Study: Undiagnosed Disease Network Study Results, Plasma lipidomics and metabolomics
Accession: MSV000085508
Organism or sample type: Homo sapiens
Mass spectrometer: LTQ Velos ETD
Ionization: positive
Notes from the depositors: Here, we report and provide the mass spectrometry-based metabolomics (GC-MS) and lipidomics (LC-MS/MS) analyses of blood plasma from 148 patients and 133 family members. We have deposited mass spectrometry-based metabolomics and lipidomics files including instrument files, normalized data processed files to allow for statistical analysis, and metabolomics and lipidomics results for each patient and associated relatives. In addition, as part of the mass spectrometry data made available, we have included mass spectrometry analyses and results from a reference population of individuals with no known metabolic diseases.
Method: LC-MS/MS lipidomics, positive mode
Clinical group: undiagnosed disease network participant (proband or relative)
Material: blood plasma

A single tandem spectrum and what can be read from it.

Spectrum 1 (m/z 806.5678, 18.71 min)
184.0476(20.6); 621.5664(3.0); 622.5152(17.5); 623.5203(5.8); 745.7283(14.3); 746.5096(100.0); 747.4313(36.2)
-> Ion C46H81NO8P+, likely [M+H]+ of C46H80NO8P; structure open. A better scan would help confirm this.
Peaks:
622.5152 = C34H73NO6P+ (loss of C12H8O2)
746.5096 = C43H73NO7P+ (loss of C3H8O)
